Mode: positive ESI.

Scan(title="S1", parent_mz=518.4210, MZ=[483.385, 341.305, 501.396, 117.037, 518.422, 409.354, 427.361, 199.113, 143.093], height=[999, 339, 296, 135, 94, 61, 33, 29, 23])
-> Neutral losses: NH3 to 501.396, H2O + NH3 to 483.385. Formula candidates: C32H56NO4+ 0.65. If right, neutral C32H52O4, [M+NH4]+. Assuming C32H56NO4+: peaks explained: 501.396 C32H53O4+, 483.385 C32H51O3+, 341.305 C21H41O3+. Observed at 5.9 min.

Scan(title="S2", parent_mz=432.4038, MZ=[397.367, 415.376, 323.331, 432.400, 341.340, 305.317, 71.087, 95.085, 57.072, 414.042, 123.117], height=[999, 587, 164, 141, 46, 34, 26, 24, 23, 21, 20], assignment=["C25H49O3+ (H2O + NH3 lost)", "C25H51O4+ (NH3 lost)", "C22H43O+ (C3H11NO3 lost)", "", "C22H45O2+ (C3H9NO2 lost)", "", "", "", "", "", ""])
-> Tentatively the lipid MG 22:0 (C25H50O4, [M+NH4]+). Observed at 5.6 min.

Scan(title="S3", parent_mz=565.2454, MZ=[565.245, 509.184, 223.051, 453.120, 279.115, 335.179, 271.203, 397.061, 215.143, 413.325, 431.333, 241.060, 297.127, 205.040], height=[999, 760, 202, 192, 112, 75, 51, 42, 35, 34, 32, 26, 24, 19], assignment=["C29H43O7P2+ (precursor)", "C25H35O7P2+ (C4H8 lost)", "", "C21H27O7P2+ (C8H16 lost)", "", "", "", "C17H19O7P2+ (C12H24 lost)", "C15H19O+", "", "", "", "", ""])
-> Best ion formula, uncertain: C29H43O7P2+. Observed at 4.8 min.

Scan(title="S4", parent_mz=772.5451, MZ=[772.545, 184.073, 712.540, 653.466, 711.536, 529.470, 124.999], height=[999, 133, 114, 24, 18, 7, 6], assignment=["C42H79NO9P+ (precursor)", "C5H15NO4P+", "", "", "", "", "C2H6O4P+"])
-> Tentatively the lipid PC 34:3;O (C42H78NO9P, [M+H]+). Another ion of the same compound would help confirm this. Observed at 5.6 min.

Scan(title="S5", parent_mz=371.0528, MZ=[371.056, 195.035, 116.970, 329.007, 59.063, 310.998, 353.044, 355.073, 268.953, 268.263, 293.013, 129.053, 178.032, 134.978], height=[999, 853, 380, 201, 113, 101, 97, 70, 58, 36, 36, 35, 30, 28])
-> Reads as metal adduct ion. Observed at 5.7 min.

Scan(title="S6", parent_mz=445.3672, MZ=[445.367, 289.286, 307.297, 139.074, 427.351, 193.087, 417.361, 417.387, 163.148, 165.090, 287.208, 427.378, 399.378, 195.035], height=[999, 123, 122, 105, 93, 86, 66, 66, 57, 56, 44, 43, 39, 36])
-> Composition C29H49O3+; not identified further. A better scan would help confirm this. Observed at 5.2 min.

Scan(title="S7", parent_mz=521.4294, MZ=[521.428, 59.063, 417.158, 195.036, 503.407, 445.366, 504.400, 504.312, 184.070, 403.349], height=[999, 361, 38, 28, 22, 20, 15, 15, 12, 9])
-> Best ion formula, uncertain: C31H57N2O4+. Another ion of the same compound would help confirm this. Observed at 5.1 min.

Scan(title="S8", parent_mz=762.5641, MZ=[762.554, 621.485, 704.576, 184.074, 577.519, 704.515, 703.591, 185.075, 579.491, 573.489, 703.536, 703.564], height=[999, 251, 221, 188, 146, 35, 15, 9, 7, 7, 6, 6], assignment=["", "C34H70O7P+ (C7H11NO2 lost)", "", "C5H15NO4P+", "C37H69O4+ (C4H12NO5P lost)", "", "", "", "", "", "", ""])
-> Tentatively the lipid PS O-35:1 (C41H80NO9P, [M+H]+). Observed at 5.8 min.

Scan(title="S9", parent_mz=568.3544, MZ=[551.328, 439.201, 495.264, 383.139, 568.360, 327.079], height=[999, 627, 440, 169, 87, 85], assignment=["C34H48O4P+ (NH3 lost)", "C26H32O4P+ (C8H19N lost)", "C30H40O4P+ (C4H11N lost)", "C22H24O4P+ (C12H27N lost)", "C34H51NO4P+ (precursor)", "C18H16O4P+"])
-> C34H51NO4P+; most likely C34H47O4P as [M+NH4]+. No structure assigned. Observed at 5.8 min.
Ranked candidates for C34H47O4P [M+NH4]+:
  22% bis(2,4-ditert-butylphenyl) phenyl phosphate, CC(C)(C)c1ccc(OP(=O)(Oc2ccccc2)Oc2ccc(C(C)(C)C)cc2C(C)(C)C)c(C(C)(C)C)c1
  12% CC(C)(C)c1ccc(OP(=O)(Oc2ccc(C(C)(C)C)cc2)Oc2ccc(C(C)(C)C)cc2C(C)(C)C)cc1 (in silico)
  66% none of these

Scan(title="S10", parent_mz=723.5388, MZ=[723.539, 664.466, 540.474], height=[999, 325, 233], assignment=["C39H77N2NaO6P+ (precursor)", "C36H68NNaO6P+ (C3H9N lost)", ""])
-> Tentatively the lipid SM 34:2;O2 (C39H77N2O6P, [M+Na]+). Observed at 5.4 min.

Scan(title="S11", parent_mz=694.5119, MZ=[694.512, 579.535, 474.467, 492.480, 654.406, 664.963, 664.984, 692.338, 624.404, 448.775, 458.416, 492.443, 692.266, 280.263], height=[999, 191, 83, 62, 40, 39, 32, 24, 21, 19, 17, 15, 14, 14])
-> Formula candidates: C40H73NO6P+ 0.20. Observed at 5.2 min.

Scan(title="S12", parent_mz=802.5337, MZ=[802.531, 743.461, 619.467, 184.073, 744.549, 597.476, 784.600, 146.982, 185.076, 730.536, 799.984], height=[999, 118, 111, 61, 24, 17, 14, 12, 7, 6, 6], assignment=["C44H78NNaO8P+ (precursor)", "C41H69NaO8P+ (C3H9N lost)", "", "", "", "", "", "C2H5NaO4P+", "", "", ""])
-> Likely the lipid PC 36:5 (C44H78NO8P, [M+Na]+). Observed at 5.7 min.

Scan(title="S13", parent_mz=753.5892, MZ=[753.587, 184.074, 570.457, 694.444, 548.476, 694.469, 569.454, 725.542, 146.981, 666.478, 735.588, 693.426, 185.072, 547.479], height=[999, 458, 221, 187, 71, 70, 55, 36, 31, 27, 23, 19, 18, 18], assignment=["C43H82N2O6P+ (precursor)", "C5H15NO4P+", "", "", "", "", "", "", "", "", "C43H80N2O5P+ (H2O lost)", "", "", ""])
-> C43H82N2O6P+; most likely C43H81N2O6P as [M+H]+. No structure assigned. Observed at 5.8 min.

Scan(title="S14", parent_mz=860.6076, MZ=[860.606, 518.488, 842.597, 262.252, 536.502, 500.480, 800.521, 680.545, 264.269, 802.517, 488.487, 280.266, 798.473, 802.547], height=[999, 959, 943, 215, 156, 116, 43, 40, 38, 31, 22, 22, 20, 20], assignment=["C46H86NO13+ (precursor)", "", "C46H84NO12+ (H2O lost)", "C18H32N+", "C34H66NO3+", "", "", "C40H74NO7+ (C6H12O6 lost)", "", "", "", "", "", ""])
-> Composition C46H86NO13+; not identified further. Likely class: Sphingolipids. Observed at 5.4 min.

Scan(title="S15", parent_mz=522.3904, MZ=[522.390, 350.379, 368.389, 504.396, 504.368, 448.353, 487.386, 155.008, 479.346, 504.345, 323.244, 142.024], height=[999, 323, 115, 53, 32, 24, 23, 21, 12, 9, 8, 7], assignment=["C27H57NO6P+ (precursor)", "C24H48N+ (C3H9O6P lost)", "C24H50NO+ (C3H7O5P lost)", "", "", "C24H51NO4P+ (C3H6O2 lost)", "", "", "", "", "", ""])
-> Tentatively the lipid LPE O-22:1 (C27H56NO6P, [M+H]+). Observed at 4.8 min.

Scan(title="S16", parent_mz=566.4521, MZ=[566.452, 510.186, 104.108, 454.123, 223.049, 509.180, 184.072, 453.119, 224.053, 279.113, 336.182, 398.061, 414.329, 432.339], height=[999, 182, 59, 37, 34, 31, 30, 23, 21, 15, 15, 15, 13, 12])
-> Best ion formula, uncertain: C30H65NO6P+. Observed at 4.8 min.

Scan(title="S17", parent_mz=719.5671, MZ=[719.567, 184.073, 701.559], height=[999, 461, 50], assignment=["C39H80N2O7P+ (precursor)", "C5H15NO4P+", "C39H78N2O6P+ (H2O lost)"])
-> C39H80N2O7P+; most likely C39H79N2O7P as [M+H]+. No structure assigned. Observed at 4.9 min.

Scan(title="S18", parent_mz=1024.6742, MZ=[1024.672, 1006.665, 520.504, 830.561, 844.613, 538.518, 264.268, 862.619, 502.496, 682.555, 524.387, 523.372, 752.516, 700.552], height=[999, 888, 834, 181, 178, 167, 125, 107, 86, 75, 38, 33, 26, 25], assignment=["C52H98NO18+ (precursor)", "C52H96NO17+ (H2O lost)", "", "C44H80NO13+ (C8H18O5 lost)", "C46H86NO12+ (C6H12O6 lost)", "", "C18H34N+", "", "C34H64NO+", "", "", "", "", ""])
-> Tentatively iGb3Cer d18:1/16:0, CCCCCCCCCCCCCC=CC(O)C(COC1OC(CO)C(OC2OC(CO)C(O)C(OC3OC(CO)C(O)C(O)C3O)C2O)C(O)C1O)NC(=O)CCCCCCCCCCCCCCC or a related isomer (C52H97NO18, [M+H]+). Likely class: Sphingolipids. Observed at 5.8 min.
Ranked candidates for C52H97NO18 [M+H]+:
  27% CCCCCCCCCCCCCC=CC(O)C(COC1OC(CO)C(OC2OC(CO)C(OC3OC(CO)C(O)C(O)C3O)C(O)C2O)C(O)C1O)NC(=O)CCCCCCCCCCCCCCC
  7% iGb3Cer d18:1/16:0, CCCCCCCCCCCCCC=CC(O)C(COC1OC(CO)C(OC2OC(CO)C(O)C(OC3OC(CO)C(O)C(O)C3O)C2O)C(O)C1O)NC(=O)CCCCCCCCCCCCCCC
  4% CCCCCCCCCCCCCC=CC(O)C(COC1OC(COC2OC(COC3OC(CO)C(O)C(O)C3O)C(O)C(O)C2O)C(O)C(O)C1O)NC(=O)CCCCCCCCCCCCCCC
  62% none of these

Scan(title="S19", parent_mz=795.6686, MZ=[409.327, 483.350, 795.668, 778.647, 175.129, 722.254, 735.457, 291.213, 700.266, 294.210], height=[999, 463, 307, 162, 80, 75, 57, 40, 37, 32], assignment=["C23H46NaO4+", "", "C46H92NaO8+ (precursor)", "", "", "", "", "", "", ""])
-> Best ion formula, uncertain: C46H92NaO8+. Observed at 4.8 min.

Scan(title="S20", parent_mz=788.5889, MZ=[730.535, 788.587, 184.073], height=[999, 201, 150], assignment=["C40H77NO8P+ (C2H6N2 lost)", "C42H83N3O8P+ (precursor)", ""])
-> Best ion formula, uncertain: C42H83N3O8P+. Observed at 5.7 min.
Ranked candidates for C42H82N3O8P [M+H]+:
  14% CCCCCCCCCCCCCCCC(=O)OCC(COP(=O)([O-])OCC[N+](C)(C)C)OC(=O)CCCCCCCCCCCCC1(CCCC)N=N1
  5% CCCCCCCCCCCCCCCCCC(=O)OCC(COP(=O)([O-])OCC[N+](C)(C)C)OC(=O)CCCCCCCCCCC1(CCCC)N=N1
  3% CCCCCCCCCCCCCCCCCC(=O)OCC(COP(=O)([O-])OCC[N+](C)(C)C)OC(=O)CCCCC1(CCCCCCCCCC)N=N1
  78% none of these

Scan(title="S21", parent_mz=670.4648, MZ=[653.440, 670.467, 119.086, 519.367, 385.294, 533.347], height=[999, 381, 254, 47, 36, 21], assignment=["C40H61O7+ (NH3 lost)", "C40H64NO7+ (precursor)", "C9H11+", "C31H51O6+ (C9H13NO lost)", "", ""])
-> C40H64NO7+; most likely C40H60O7 as [M+NH4]+. No structure assigned. Observed at 5.5 min.
Ranked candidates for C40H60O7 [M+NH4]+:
  30% CCCCCCCCCCCCCCCCCC(=O)OCC(O)C1OC(c2ccc(C)cc2)OC2COC(c3ccc(C)cc3)OC21
  3% CCCCCCCCCCCCCCCCCC(=O)OCC(O)C1OC(c2ccc(C)c(C)c2)OC2COC(c3ccccc3)OC21 (in silico)
  3% CCCCCCCCCCCCCCCC(=O)OCC(O)C1OC(c2ccc(CC)cc2)OC2COC(c3ccc(CC)cc3)OC21 (in silico)
  64% none of these

Scan(title="S22", parent_mz=409.3309, MZ=[409.329, 165.091, 177.092, 151.076, 179.106, 149.025, 391.324, 163.075, 265.179, 191.107, 321.245, 205.120, 251.166, 392.295], height=[999, 165, 124, 117, 93, 88, 84, 82, 72, 72, 71, 71, 69, 63], assignment=["C25H45O4+ (precursor)", "C10H13O2+", "C11H13O2+", "C9H11O2+", "C11H15O2+", "", "C25H43O3+ (H2O lost)", "C10H11O2+", "C16H25O3+ (C9H20O lost)", "C12H15O2+", "C20H33O3+ (C5H12O lost)", "", "C15H23O3+ (C10H22O lost)", ""])
-> Best ion formula, uncertain: C25H45O4+. A better scan would help confirm this. Observed at 5.0 min.

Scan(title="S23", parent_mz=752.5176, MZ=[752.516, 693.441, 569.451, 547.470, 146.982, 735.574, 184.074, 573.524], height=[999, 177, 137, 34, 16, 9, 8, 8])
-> Composition C40H76NNaO8P+; not identified further. Observed at 5.7 min.

Scan(title="S24", parent_mz=419.3148, MZ=[419.314, 149.024, 71.088, 275.165, 127.150, 85.103, 57.073, 293.172, 293.189, 167.033], height=[999, 919, 332, 290, 253, 230, 136, 111, 30, 22], assignment=["C26H43O4+ (precursor)", "C8H5O3+", "", "C17H23O3+ (C9H20O lost)", "", "", "", "", "", ""])
-> C26H43O4+; most likely C26H42O4 as [M+H]+. No structure assigned. Likely class: Benzene and substituted derivatives. A better scan would help confirm this. Observed at 4.8 min.
Ranked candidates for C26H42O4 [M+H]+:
  12% Diisononyl phthalate, CC(C)CCCCCCOC(=O)c1ccccc1C(=O)OCCCCCCC(C)C
  11% Bis(3,5,5-trimethylhexyl) phthalate, CC(CCOC(=O)c1ccccc1C(=O)OCCC(C)CC(C)(C)C)CC(C)(C)C
  7% Dinonyl phthalate, CCCCCCCCCOC(=O)c1ccccc1C(=O)OCCCCCCCCC
  3% dinonyl benzene-1,4-dicarboxylate, CCCCCCCCCOC(=O)c1ccc(C(=O)OCCCCCCCCC)cc1
  67% none of these

Scan(title="S25", parent_mz=928.5867, MZ=[651.532, 928.588, 911.565, 870.600], height=[999, 201, 137, 110], assignment=["", "C49H87NO13P+ (precursor)", "C49H84O13P+ (NH3 lost)", ""])
-> Tentatively the lipid PI 40:6 (C49H83O13P, [M+NH4]+). Observed at 5.8 min.

Scan(title="S26", parent_mz=862.6224, MZ=[844.611, 520.508, 862.623, 264.268, 538.518, 502.498, 804.550, 682.560, 802.544, 282.279, 490.496, 252.268, 700.568], height=[999, 932, 796, 262, 160, 132, 82, 41, 35, 29, 26, 21, 20], assignment=["C46H86NO12+ (H2O lost)", "C34H66NO2+", "C46H88NO13+ (precursor)", "C18H34N+", "C34H68NO3+", "C34H64NO+", "C42H78NO13+ (C4H10 lost)", "C40H76NO7+ (C6H12O6 lost)", "", "", "", "", ""])
-> Tentatively the lipid Hex2Cer 34:1;O2 (C46H87NO13, [M+H]+). Observed at 6.0 min.

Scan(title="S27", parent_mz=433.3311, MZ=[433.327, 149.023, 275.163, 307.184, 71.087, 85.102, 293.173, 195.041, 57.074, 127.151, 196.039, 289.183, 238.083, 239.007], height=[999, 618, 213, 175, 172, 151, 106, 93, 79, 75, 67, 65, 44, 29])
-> Small ions: 85.102 C6H13+. Formula candidates: C27H45O4+ 0.47. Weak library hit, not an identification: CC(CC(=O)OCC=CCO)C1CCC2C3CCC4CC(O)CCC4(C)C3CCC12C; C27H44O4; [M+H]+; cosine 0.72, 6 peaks. Observed at 5.2 min.

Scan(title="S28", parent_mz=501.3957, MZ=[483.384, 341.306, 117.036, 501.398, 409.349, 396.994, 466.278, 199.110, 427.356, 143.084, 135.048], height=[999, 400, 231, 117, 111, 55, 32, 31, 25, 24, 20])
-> Formula candidates: C29H57O4S+ 0.56. If right, neutral C29H56O4S, [M+H]+. Assuming C29H57O4S+: assigned ions: 483.384 C29H55O3S+, 409.349 C26H49OS+, 341.306 C21H41O3+, 117.036 C5H9OS+. Observed at 5.8 min.

Scan(title="S29", parent_mz=551.3266, MZ=[551.329, 439.203, 495.263, 383.142, 327.081, 379.408, 533.420, 469.320, 413.323, 397.417, 251.046, 413.247], height=[999, 918, 688, 400, 232, 59, 51, 32, 30, 29, 29, 22], assignment=["C34H48O4P+ (precursor)", "C26H32O4P+ (C8H16 lost)", "C30H40O4P+ (C4H8 lost)", "C22H24O4P+ (C12H24 lost)", "C18H16O4P+", "", "", "", "", "", "", ""])
-> [M+H]+ of C34H47O4P; best candidate, uncertain: bis(2,4-ditert-butylphenyl) phenyl phosphate, CC(C)(C)c1ccc(OP(=O)(Oc2ccccc2)Oc2ccc(C(C)(C)C)cc2C(C)(C)C)c(C(C)(C)C)c1. Likely class: Organic phosphoric acids and derivatives. Observed at 5.8 min.
Ranked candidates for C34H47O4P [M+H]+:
  55% bis(2,4-ditert-butylphenyl) phenyl phosphate, CC(C)(C)c1ccc(OP(=O)(Oc2ccccc2)Oc2ccc(C(C)(C)C)cc2C(C)(C)C)c(C(C)(C)C)c1
  45% none of these

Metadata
Species: Homo sapiens
Sample: method: positive mode QTOF; material: fasted plasma; clinical group: bipolar disorder (type I)
Project: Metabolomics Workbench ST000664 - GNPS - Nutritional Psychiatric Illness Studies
